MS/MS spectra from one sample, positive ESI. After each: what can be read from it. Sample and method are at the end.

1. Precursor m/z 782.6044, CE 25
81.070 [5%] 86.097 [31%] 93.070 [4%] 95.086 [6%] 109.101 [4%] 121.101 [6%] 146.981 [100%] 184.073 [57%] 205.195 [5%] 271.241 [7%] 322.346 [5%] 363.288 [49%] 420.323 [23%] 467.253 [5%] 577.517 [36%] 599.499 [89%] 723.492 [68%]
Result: Ion formula probably C45H85NO7P+. The spectrum may be mixed. Retention 13.4 min.

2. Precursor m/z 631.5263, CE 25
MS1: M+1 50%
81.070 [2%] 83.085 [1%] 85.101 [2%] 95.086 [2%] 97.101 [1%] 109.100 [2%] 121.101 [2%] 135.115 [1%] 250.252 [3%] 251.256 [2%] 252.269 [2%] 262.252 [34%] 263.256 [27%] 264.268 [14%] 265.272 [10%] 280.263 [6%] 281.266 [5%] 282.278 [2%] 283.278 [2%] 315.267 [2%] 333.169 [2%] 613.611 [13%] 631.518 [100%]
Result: Low-mass fragments fit 121.101 C9H13+, 95.086 C7H11+, 85.101 C6H13+, 81.070 C6H9+. Formula: undetermined. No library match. Retention 13.4 min.

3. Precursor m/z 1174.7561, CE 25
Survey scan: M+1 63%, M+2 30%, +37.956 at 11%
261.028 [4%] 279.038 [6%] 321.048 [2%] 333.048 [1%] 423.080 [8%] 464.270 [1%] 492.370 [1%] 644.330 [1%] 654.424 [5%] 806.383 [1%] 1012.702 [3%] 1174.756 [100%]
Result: [M+K]+ of C60H113NO18; a weak lead is CCCCCCCCCCCCCCCCCCCCCCC=CC(O)C(COC1OC(CO)C(OC2OC(CO)C(OC3OC(CO)C(O)C(O)C3O)C(O)C2O)C(O)C1O)NC(=O)CCCCCCCCCCCCCC or something close to it. Likely class: Sphingolipids. Another ion of the same compound would help confirm this. Estimated probability 0.52. Retention 13.5 min.
Peaks: 261.028 = C12H7NO6+• | 279.038 = C12H9NO7+• | 321.048 = C14H11NO8+• | 464.270 = C31H39KN+ | 492.370 = C29H50NO5+ | 1174.756 = precursor

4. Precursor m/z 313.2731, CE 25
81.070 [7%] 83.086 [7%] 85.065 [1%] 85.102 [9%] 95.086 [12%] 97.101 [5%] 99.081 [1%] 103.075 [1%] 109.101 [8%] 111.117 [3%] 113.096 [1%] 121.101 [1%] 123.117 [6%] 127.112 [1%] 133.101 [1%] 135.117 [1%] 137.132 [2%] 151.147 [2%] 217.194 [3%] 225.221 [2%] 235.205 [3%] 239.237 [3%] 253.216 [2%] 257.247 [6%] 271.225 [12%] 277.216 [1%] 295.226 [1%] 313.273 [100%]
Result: The ion is C19H37O3+. Estimated probability 1.00. Retention 13.5 min.
Peaks: 81.070 = C6H9+ | 83.086 = C6H11+ | 85.065 = C5H9O+ | 85.102 = C6H13+ | 95.086 = C7H11+ | 97.101 = C7H13+ | 99.081 = C6H11O+ | 103.075 = C5H11O2+ | 109.101 = C8H13+ | 111.117 = C8H15+ | 113.096 = C7H13O+ | 121.101 = C9H13+ | 123.117 = C9H15+ | 127.112 = C8H15O+ | 133.101 = C10H13+ | 135.117 = C10H15+ | 137.132 = C10H17+ | 151.147 = C11H19+ | 225.221 = C15H29O+ | 235.205 = C16H27O+ | 239.237 = C16H31O+ | 253.216 = C16H29O2+ | 257.247 = C16H33O2+ | 313.273 = precursor

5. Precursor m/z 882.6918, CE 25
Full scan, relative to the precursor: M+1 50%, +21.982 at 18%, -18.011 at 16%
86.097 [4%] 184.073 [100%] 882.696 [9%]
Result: Ion formula probably C51H97NO8P+. Retention 13.5 min.
Peaks: 86.097 = C5H12N+ | 184.073 = C5H15NO4P+ | 882.696 = precursor

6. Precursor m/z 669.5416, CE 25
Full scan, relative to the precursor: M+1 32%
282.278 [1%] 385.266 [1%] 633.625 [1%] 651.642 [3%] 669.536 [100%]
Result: Likely inorganic or metal-containing ion. Estimated probability 0.80. Retention 13.5 min.

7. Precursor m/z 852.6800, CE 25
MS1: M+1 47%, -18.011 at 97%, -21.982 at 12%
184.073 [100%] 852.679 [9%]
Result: Ion C50H95NO7P+, likely [M+H]+ of C50H94NO7P; structure open. Likely class: Glycerophospholipids. Estimated probability 0.88. Retention 13.5 min.
Peaks: 184.073 = C5H15NO4P+ | 852.679 = precursor

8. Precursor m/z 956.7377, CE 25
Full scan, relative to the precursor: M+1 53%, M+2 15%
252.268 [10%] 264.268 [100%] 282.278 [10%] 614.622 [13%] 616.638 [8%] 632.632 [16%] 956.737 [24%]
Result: A weak lead: Hex2Cer 42:1;O2, C54H103NO13, [M+H-H2O]+. Estimated probability 0.67. Retention 13.5 min.
Peaks: 252.268 = C17H34N+ | 264.268 = C18H34N+ | 282.278 = C18H36NO+ | 614.622 = C42H80NO+ | 616.638 = C42H82NO+ | 632.632 = C42H82NO2+ | 956.737 = precursor

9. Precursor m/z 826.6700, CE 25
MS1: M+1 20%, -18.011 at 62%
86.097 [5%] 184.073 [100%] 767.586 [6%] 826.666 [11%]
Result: Ion C48H93NO7P+, likely [M+H]+ of C48H92NO7P; structure open. Estimated probability 0.79. Retention 13.6 min.
Peaks: 86.097 = C5H12N+ | 184.073 = C5H15NO4P+ | 826.666 = precursor

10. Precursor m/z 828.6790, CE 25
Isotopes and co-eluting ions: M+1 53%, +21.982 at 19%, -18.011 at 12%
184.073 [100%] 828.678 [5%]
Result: Ion C48H95NO7P+, likely [M+H]+ of C48H94NO7P; structure open. Estimated probability 0.85. Retention 13.6 min.
Peaks: 184.073 = C5H15NO4P+ | 828.678 = precursor

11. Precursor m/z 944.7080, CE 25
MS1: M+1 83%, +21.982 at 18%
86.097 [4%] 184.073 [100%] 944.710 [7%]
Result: Ion C56H99NO8P+, likely [M+H]+ of C56H98NO8P; structure open. Likely class: Glycerophospholipids. Estimated probability 0.90. Retention 13.4 min.
Peaks: 86.097 = C5H12N+ | 184.073 = C5H15NO4P+ | 944.710 = precursor

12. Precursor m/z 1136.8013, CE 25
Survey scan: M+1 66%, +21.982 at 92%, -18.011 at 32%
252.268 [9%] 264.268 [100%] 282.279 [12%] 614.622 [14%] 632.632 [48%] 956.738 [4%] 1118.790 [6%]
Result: Ion C60H114NO18+, likely [M+H]+ of C60H113NO18; structure open. Likely class: Sphingolipids. Estimated probability 0.99. Retention 13.4 min.
Chance of each structure for C60H113NO18 [M+H]+: CCCCCCCCCCCCCC=CC(O)C(COC1OC(CO)C(OC2OC(CO)C(OC3OC(CO)C(O)C(O)C3O)C(O)C2O)C(O)C1O)NC(=O)CCCCCCCCCCCCCCCCCCCCCCC (22%) | CCCCCCCCCCCCCC=CC(O)C(COC1OC(CO)C(O)C(OC2OC(CO)C(O)C(O)C2O)C1OC1OC(CO)C(O)C(O)C1O)NC(=O)CCCCCCCCCCCCCCCCCCCCCCC (11%) | CCCCCCCCCCCCCC=CC(O)C(COC1OC(COC2OC(CO)C(OC3OC(CO)C(O)C(O)C3O)C(O)C2O)C(O)C(O)C1O)NC(=O)CCCCCCCCCCCCCCCCCCCCCCC (9%) | iGb3Cer d18:1/24:0, CCCCCCCCCCCCCC=CC(O)C(COC1OC(CO)C(OC2OC(CO)C(O)C(OC3OC(CO)C(O)C(O)C3O)C2O)C(O)C1O)NC(=O)CCCCCCCCCCCCCCCCCCCCCCC (8%) | other (50%)
Peaks: 252.268 = C17H34N+ | 264.268 = C18H34N+ | 282.279 = C18H36NO+ | 632.632 = C42H82NO2+ | 956.738 = C54H102NO12+ | 1118.790 = C60H112NO17+

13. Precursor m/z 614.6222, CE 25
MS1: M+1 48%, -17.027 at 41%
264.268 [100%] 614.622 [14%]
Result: Probably Cer 42:1;O2, C42H83NO3, as [M+H-2H2O]+. Estimated probability 0.88. Retention 13.5 min.
Peaks: 264.268 = C18H34N+ | 614.622 = precursor

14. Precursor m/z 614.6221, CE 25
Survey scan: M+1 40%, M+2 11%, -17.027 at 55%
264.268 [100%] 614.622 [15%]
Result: Probably Cer 42:1;O2, C42H83NO3, as [M+H-2H2O]+. Estimated probability 0.88. Retention 13.4 min.
Peaks: 264.268 = C18H34N+ | 614.622 = precursor

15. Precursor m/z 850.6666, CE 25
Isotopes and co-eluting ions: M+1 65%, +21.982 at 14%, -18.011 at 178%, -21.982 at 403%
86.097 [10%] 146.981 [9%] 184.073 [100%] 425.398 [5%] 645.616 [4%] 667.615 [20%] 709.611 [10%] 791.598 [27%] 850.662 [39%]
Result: Probably PC O-42:5, C50H92NO7P, as [M+H]+. Estimated probability 0.81. Retention 13.5 min.
Peaks: 86.097 = C5H12N+ | 184.073 = C5H15NO4P+ | 425.398 = C27H53O3+ | 645.616 = C43H81O3+ | 667.615 = C42H84O3P+ | 791.598 = C47H84O7P+ | 850.662 = precursor

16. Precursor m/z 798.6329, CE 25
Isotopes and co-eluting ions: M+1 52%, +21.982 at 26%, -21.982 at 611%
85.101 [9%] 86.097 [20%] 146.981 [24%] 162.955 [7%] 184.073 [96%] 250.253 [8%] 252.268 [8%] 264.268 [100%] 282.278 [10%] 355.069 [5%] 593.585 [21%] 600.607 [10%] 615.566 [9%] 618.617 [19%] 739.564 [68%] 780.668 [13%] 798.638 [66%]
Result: Ion formula probably C44H90NNaO7P+. Likely class: Glycerophospholipids. Estimated probability 0.87. Retention 13.6 min.
Peaks: 85.101 = C6H13+ | 86.097 = C5H12N+ | 146.981 = C2H5NaO4P+ | 250.253 = C17H32N+ | 252.268 = C17H34N+ | 264.268 = C18H34N+ | 593.585 = C39H77O3+ | 739.564 = C41H81NaO7P+ | 798.638 = precursor

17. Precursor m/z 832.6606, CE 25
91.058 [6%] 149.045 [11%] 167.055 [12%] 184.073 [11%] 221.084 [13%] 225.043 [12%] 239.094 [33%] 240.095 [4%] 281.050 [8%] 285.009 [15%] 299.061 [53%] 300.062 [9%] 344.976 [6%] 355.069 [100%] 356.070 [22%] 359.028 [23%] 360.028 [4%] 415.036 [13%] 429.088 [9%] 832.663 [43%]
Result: Likely siloxane background ion. Estimated probability 0.95. The spectrum may be mixed. Retention 13.6 min.

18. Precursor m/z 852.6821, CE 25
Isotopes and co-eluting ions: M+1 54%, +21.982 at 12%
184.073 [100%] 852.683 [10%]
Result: Ion C50H95NO7P+, likely [M+H]+ of C50H94NO7P; structure open. Likely class: Glycerophospholipids. Estimated probability 0.88. Retention 13.6 min.
Peaks: 184.073 = C5H15NO4P+ | 852.683 = precursor

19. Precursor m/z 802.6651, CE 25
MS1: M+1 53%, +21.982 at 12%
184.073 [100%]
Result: Probably PC O-38:1, C46H92NO7P, as [M+H]+. Estimated probability 0.89. Retention 13.6 min.
Peaks: 184.073 = C5H15NO4P+

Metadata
Sample origin: Homo sapiens
MS platform: ABI Sciex 6600 TripleTOF
This injection: strain: PLC/PRF/5 (PLC) hepatocellular carcinoma cell line; genotype: wild type; material: Cultured cells; chromatography: HILIC; ACQUITY UPLC BEH Amide (100 x 2.1mm,1.7um)
Data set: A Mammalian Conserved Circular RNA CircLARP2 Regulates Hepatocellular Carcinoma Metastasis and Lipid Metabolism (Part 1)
